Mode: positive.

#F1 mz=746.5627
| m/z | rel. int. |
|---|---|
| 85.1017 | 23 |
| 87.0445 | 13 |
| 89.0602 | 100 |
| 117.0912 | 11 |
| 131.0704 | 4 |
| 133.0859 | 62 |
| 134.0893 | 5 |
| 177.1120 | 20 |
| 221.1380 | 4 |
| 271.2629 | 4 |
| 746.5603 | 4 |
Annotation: [M+NH4]+ of C37H76O13; a weak lead is CCCCCCCCCCCCCOCCOCCOCCOCCOCCOCCOCCOCCOCCOCCOCCOCCO or something close to it. Observed at 5.5 min.
Peaks: m/z 746.5603 C37H80NO13+ precursor; m/z 271.2629 C17H35O2+; m/z 221.1380 C10H21O5+; m/z 177.1120 C8H17O4+; m/z 133.0859 C6H13O3+; m/z 131.0704 C6H11O3+; m/z 117.0912 C6H13O2+; m/z 89.0602 C4H9O2+; m/z 87.0445 C4H7O2+; m/z 85.1017 C6H13+
Ranked candidates for C37H76O13 [M+NH4]+: CCCCCCCCCCCCCOCCOCCOCCOCCOCCOCCOCCOCCOCCOCCOCCOCCO 0.37; CC(C)CCCCCCCCCCOCCOCCOCCOCCOCCOCCOCCOCCOCCOCCOCCOCCO 0.04; other 0.59

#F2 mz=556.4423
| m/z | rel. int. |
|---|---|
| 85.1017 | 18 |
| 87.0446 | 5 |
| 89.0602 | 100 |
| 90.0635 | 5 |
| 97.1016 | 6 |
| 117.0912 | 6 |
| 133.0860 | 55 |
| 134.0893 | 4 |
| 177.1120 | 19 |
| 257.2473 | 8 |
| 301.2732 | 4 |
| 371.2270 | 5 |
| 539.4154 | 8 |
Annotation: [M+NH4]+ of C28H58O9; a weak lead is Octaethylene glycol monododecyl ether, CCCCCCCCCCCCOCCOCCOCCOCCOCCOCCOCCOCCO or something close to it. Class: Organooxygen compounds. Observed at 5.5 min.
Peaks: m/z 539.4154 C28H59O9+ (NH3 lost); m/z 371.2270 C16H35O9+; m/z 301.2732 C18H37O3+; m/z 257.2473 C16H33O2+; m/z 177.1120 C8H17O4+; m/z 133.0860 C6H13O3+; m/z 117.0912 C6H13O2+; m/z 97.1016 C7H13+; m/z 89.0602 C4H9O2+; m/z 87.0446 C4H7O2+; m/z 85.1017 C6H13+
Ranked candidates for C28H58O9 [M+NH4]+: Octaethylene glycol monododecyl ether, CCCCCCCCCCCCOCCOCCOCCOCCOCCOCCOCCOCCO 0.58; other 0.42

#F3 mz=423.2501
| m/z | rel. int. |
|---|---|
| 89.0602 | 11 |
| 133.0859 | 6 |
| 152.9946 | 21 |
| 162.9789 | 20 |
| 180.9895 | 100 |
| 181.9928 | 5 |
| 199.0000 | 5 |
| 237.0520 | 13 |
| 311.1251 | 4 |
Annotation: Tentatively dibutyl 2-dibutoxyphosphorylbutanedioate, CCCCOC(=O)CC(C(=O)OCCCC)P(=O)(OCCCC)OCCCC (C20H39O7P, [M+H]+). Observed at 5.5 min.
Peaks: m/z 311.1251 C12H24O7P+; m/z 237.0520 C8H14O6P+; m/z 199.0000 C4H8O7P+; m/z 180.9895 C4H6O6P+; m/z 162.9789 C4H4O5P+; m/z 152.9946 C3H6O5P+; m/z 133.0859 C6H13O3+; m/z 89.0602 C4H9O2+
Ranked candidates for C20H39O7P [M+H]+: dibutyl 2-dibutoxyphosphorylbutanedioate, CCCCOC(=O)CC(C(=O)OCCCC)P(=O)(OCCCC)OCCCC 0.54; other 0.46

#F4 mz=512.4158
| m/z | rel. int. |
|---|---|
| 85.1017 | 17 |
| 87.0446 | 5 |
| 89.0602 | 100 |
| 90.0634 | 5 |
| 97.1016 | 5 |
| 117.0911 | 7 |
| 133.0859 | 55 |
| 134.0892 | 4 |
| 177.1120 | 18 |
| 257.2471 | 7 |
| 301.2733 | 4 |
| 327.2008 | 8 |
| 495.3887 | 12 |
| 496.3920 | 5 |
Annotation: Likely Dodecylheptaglycol, CCCCCCCCCCCCOCCOCCOCCOCCOCCOCCOCCO or a close isomer (C26H54O8, [M+NH4]+). Class: Organooxygen compounds. Observed at 5.5 min.
Peaks: m/z 495.3887 C26H55O8+ (NH3 lost); m/z 327.2008 C14H31O8+; m/z 257.2471 C16H33O2+; m/z 177.1120 C8H17O4+; m/z 133.0859 C6H13O3+; m/z 117.0911 C6H13O2+; m/z 97.1016 C7H13+; m/z 89.0602 C4H9O2+; m/z 87.0446 C4H7O2+; m/z 85.1017 C6H13+
Ranked candidates for C26H54O8 [M+NH4]+: Dodecylheptaglycol, CCCCCCCCCCCCOCCOCCOCCOCCOCCOCCOCCO 0.70; other 0.30

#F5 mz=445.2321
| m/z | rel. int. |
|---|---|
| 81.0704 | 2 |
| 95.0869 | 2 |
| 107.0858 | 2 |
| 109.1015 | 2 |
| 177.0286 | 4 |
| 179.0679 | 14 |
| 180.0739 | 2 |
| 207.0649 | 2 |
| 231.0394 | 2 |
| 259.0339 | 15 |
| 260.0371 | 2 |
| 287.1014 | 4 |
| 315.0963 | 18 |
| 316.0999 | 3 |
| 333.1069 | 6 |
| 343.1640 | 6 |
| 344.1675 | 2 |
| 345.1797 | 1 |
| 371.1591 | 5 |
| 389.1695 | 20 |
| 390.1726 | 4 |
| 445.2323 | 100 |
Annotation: Tentatively dibutyl 2-dibutoxyphosphorylbutanedioate, CCCCOC(=O)CC(C(=O)OCCCC)P(=O)(OCCCC)OCCCC (C20H39O7P, [M+Na]+). Class: Organic phosphonic acids and derivatives. Observed at 5.5 min.
Peaks: m/z 445.2323 C20H39NaO7P+ precursor; m/z 389.1695 C16H31NaO7P+ (C4H8 lost); m/z 371.1591 C16H29NaO6P+ (C4H10O lost); m/z 345.1797 C15H31NaO5P+; m/z 343.1640 C15H29NaO5P+; m/z 333.1069 C12H23NaO7P+; m/z 315.0963 C12H21NaO6P+; m/z 287.1014 C11H21NaO5P+; m/z 259.0339 C8H13NaO6P+; m/z 231.0394 C7H13NaO5P+; m/z 207.0649 C11H11O4+; m/z 179.0679 C8H12NaO3+; m/z 177.0286 C4H11NaO4P+; m/z 109.1015 C8H13+; m/z 107.0858 C8H11+; m/z 81.0704 C6H9+
Ranked candidates for C20H39O7P [M+Na]+: dibutyl 2-dibutoxyphosphorylbutanedioate, CCCCOC(=O)CC(C(=O)OCCCC)P(=O)(OCCCC)OCCCC 0.52; CC(C)COC(=O)CC(C(=O)OCC(C)C)P(=O)(OCC(C)C)OCC(C)C (in silico) 0.06; other 0.42

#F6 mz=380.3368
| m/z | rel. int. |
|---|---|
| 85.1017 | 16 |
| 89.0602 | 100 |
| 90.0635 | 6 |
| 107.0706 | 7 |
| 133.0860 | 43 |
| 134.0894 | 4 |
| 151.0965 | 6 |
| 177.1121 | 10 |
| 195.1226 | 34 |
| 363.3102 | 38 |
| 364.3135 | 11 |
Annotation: Likely 3,6,9,12-Tetraoxatetracosan-1-ol, CCCCCCCCCCCCOCCOCCOCCOCCO or a close isomer (C20H42O5, [M+NH4]+). Class: Organooxygen compounds. Observed at 5.6 min.
Peaks: m/z 363.3102 C20H43O5+ (NH3 lost); m/z 195.1226 C8H19O5+; m/z 151.0965 C6H15O4+; m/z 107.0706 C4H11O3+; m/z 85.1017 C6H13+
Ranked candidates for C20H42O5 [M+NH4]+: 3,6,9,12-Tetraoxatetracosan-1-ol, CCCCCCCCCCCCOCCOCCOCCOCCO 0.82; 2-[2-[2-[2-(3-methylundecoxy)ethoxy]ethoxy]ethoxy]ethanol, CCCCCCCCC(C)CCOCCOCCOCCOCCO 0.06; other 0.12

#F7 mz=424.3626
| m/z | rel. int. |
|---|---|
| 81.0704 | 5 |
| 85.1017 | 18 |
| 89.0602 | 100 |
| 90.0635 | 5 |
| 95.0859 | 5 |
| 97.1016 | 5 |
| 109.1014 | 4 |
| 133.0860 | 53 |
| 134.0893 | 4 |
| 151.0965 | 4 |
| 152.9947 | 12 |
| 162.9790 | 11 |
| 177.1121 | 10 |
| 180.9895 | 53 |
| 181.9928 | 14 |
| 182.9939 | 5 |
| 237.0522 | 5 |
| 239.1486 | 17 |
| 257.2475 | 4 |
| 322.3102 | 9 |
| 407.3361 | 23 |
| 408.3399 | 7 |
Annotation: [M+NH4]+ of C22H46O6; a weak lead is Laureth-5, CCCCCCCCCCCCOCCOCCOCCOCCOCCO or something close to it. Class: Organooxygen compounds. Observed at 5.6 min.
Peaks: m/z 407.3361 C22H47O6+ (NH3 lost); m/z 322.3102 C21H40NO+; m/z 239.1486 C10H23O6+; m/z 151.0965 C6H15O4+; m/z 109.1014 C8H13+; m/z 97.1016 C7H13+; m/z 95.0859 C7H11+; m/z 85.1017 C6H13+; m/z 81.0704 C6H9+
Ranked candidates for C22H46O6 [M+NH4]+: Laureth-5, CCCCCCCCCCCCOCCOCCOCCOCCOCCO 0.58; other 0.42

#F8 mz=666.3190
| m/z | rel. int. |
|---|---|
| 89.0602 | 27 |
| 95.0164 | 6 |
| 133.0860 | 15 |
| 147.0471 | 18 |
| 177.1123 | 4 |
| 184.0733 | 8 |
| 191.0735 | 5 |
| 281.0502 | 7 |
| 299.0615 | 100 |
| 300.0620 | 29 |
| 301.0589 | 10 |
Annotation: Reads as siloxane background ion. Observed at 5.6 min.

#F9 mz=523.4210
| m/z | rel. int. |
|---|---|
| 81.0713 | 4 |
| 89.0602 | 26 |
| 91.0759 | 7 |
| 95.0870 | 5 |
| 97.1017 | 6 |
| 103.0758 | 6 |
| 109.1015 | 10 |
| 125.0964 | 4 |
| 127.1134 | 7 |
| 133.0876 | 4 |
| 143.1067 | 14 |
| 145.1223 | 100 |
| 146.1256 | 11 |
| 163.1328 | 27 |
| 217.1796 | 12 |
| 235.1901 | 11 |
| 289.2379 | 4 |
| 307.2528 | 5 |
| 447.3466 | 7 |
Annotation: Ion C28H59O8+, likely [M+H]+ of C28H58O8; structure open. Class: Organooxygen compounds. This scan alone may not settle the call. Observed at 5.6 min.
Peaks: m/z 289.2379 C16H33O4+; m/z 235.1901 C12H27O4+; m/z 217.1796 C12H25O3+; m/z 163.1328 C8H19O3+; m/z 145.1223 C8H17O2+; m/z 143.1067 C8H15O2+; m/z 125.0964 C8H13O+; m/z 109.1015 C8H13+; m/z 103.0758 C5H11O2+; m/z 97.1017 C7H13+; m/z 91.0759 C4H11O2+
Ranked candidates for C28H58O8 [M+H]+: CCCCCCCCCCCCCCOCCOCCOCCOCCOCCOCCOCCO 0.30; other 0.70

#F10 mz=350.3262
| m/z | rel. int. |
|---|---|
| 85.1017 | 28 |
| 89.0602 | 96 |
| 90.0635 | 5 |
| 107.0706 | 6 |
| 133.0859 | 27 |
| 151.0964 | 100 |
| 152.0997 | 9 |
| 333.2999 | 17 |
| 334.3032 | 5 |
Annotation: [M+NH4]+ of C19H40O4; a weak lead is 2-[2-(2-tridecoxyethoxy)ethoxy]ethanol, CCCCCCCCCCCCCOCCOCCOCCO or something close to it. Class: Organooxygen compounds. Observed at 5.6 min.
Peaks: m/z 333.2999 C19H41O4+ (NH3 lost); m/z 151.0964 C6H15O4+; m/z 107.0706 C4H11O3+; m/z 85.1017 C6H13+
Ranked candidates for C19H40O4 [M+NH4]+: 2-[2-(2-tridecoxyethoxy)ethoxy]ethanol, CCCCCCCCCCCCCOCCOCCOCCO 0.56; 2-[2-[2-(11-methyldodecoxy)ethoxy]ethoxy]ethanol, CC(C)CCCCCCCCCCOCCOCCOCCO 0.07; other 0.37

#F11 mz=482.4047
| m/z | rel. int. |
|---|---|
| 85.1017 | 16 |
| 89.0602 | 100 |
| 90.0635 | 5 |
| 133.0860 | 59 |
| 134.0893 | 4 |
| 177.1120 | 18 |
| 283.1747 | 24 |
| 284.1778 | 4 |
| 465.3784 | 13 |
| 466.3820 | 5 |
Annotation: Ion C25H56NO7+, likely [M+NH4]+ of C25H52O7; structure open. Class: Organooxygen compounds. Observed at 5.6 min.
Peaks: m/z 465.3784 C25H53O7+ (NH3 lost); m/z 283.1747 C12H27O7+; m/z 85.1017 C6H13+
Ranked candidates for C25H52O7 [M+NH4]+: CCCCCCCCCCCCCOCCOCCOCCOCCOCCOCCO 0.27; CCCCCCCCCCCC(C)OCCOCCOCCOCCOCCOCCO (in silico) 0.08; other 0.65

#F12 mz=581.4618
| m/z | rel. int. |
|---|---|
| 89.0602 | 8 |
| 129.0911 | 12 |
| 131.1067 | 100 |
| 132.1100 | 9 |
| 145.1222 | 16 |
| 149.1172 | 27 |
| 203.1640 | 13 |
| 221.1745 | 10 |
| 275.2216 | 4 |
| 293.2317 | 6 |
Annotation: Ion formula probably C31H65O9+. Class: Organooxygen compounds. This scan alone may not settle the call. Observed at 5.7 min.
Peaks: m/z 293.2317 C15H33O5+; m/z 275.2216 C15H31O4+; m/z 221.1745 C11H25O4+; m/z 203.1640 C11H23O3+; m/z 149.1172 C7H17O3+; m/z 145.1222 C8H17O2+; m/z 131.1067 C7H15O2+; m/z 129.0911 C7H13O2+

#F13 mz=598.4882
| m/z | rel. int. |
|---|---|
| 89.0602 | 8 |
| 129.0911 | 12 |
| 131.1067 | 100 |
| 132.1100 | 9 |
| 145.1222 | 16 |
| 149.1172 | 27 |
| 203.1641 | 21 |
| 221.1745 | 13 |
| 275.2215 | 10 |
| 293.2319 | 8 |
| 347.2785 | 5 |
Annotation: Ion formula probably C31H68NO9+. Observed at 5.7 min.
Peaks: m/z 293.2319 C15H33O5+; m/z 275.2215 C15H31O4+; m/z 221.1745 C11H25O4+; m/z 203.1641 C11H23O3+; m/z 149.1172 C7H17O3+; m/z 145.1222 C8H17O2+; m/z 131.1067 C7H15O2+; m/z 129.0911 C7H13O2+

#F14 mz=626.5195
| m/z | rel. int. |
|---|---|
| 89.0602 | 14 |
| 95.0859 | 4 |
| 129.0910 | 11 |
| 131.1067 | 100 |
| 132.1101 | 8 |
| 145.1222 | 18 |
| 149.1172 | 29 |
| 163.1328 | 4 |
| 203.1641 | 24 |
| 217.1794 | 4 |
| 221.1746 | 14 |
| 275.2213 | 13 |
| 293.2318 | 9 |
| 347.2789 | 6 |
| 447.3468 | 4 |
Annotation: Ion formula probably C33H72NO9+. Observed at 5.7 min.
Peaks: m/z 293.2318 C15H33O5+; m/z 275.2213 C15H31O4+; m/z 221.1746 C11H25O4+; m/z 217.1794 C12H25O3+; m/z 203.1641 C11H23O3+; m/z 163.1328 C8H19O3+; m/z 149.1172 C7H17O3+; m/z 145.1222 C8H17O2+; m/z 131.1067 C7H15O2+; m/z 129.0910 C7H13O2+; m/z 95.0859 C7H11+

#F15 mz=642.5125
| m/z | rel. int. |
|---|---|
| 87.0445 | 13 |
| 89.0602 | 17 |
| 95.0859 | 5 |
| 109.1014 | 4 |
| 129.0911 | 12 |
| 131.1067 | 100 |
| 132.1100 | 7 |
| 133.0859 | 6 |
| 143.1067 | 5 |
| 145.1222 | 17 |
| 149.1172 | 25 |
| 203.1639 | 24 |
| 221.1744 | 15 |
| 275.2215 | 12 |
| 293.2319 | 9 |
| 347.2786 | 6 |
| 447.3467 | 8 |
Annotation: Ion formula probably C33H72NO10+. This scan alone may not settle the call. Observed at 5.7 min.
Peaks: m/z 347.2786 C19H39O5+; m/z 293.2319 C15H33O5+; m/z 275.2215 C15H31O4+; m/z 221.1744 C11H25O4+; m/z 203.1639 C11H23O3+; m/z 149.1172 C7H17O3+; m/z 145.1222 C8H17O2+; m/z 143.1067 C8H15O2+; m/z 133.0859 C6H13O3+; m/z 131.1067 C7H15O2+; m/z 129.0911 C7H13O2+; m/z 109.1014 C8H13+; m/z 95.0859 C7H11+; m/z 89.0602 C4H9O2+; m/z 87.0445 C4H7O2+
Ranked candidates for C33H68O10 [M+NH4]+: CCCCCCCCCCCCOCCOCCOCCOCCOCCOCCOCCOCCOCCOC(C)C 0.11; other 0.89

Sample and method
Listed for the study as a whole: Homo sapiens, environmental samples
Instrument: Orbitrap (Q-Exactive)
Study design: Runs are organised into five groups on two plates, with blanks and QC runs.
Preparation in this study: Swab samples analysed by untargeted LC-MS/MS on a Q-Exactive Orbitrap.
Material: swab
Accession: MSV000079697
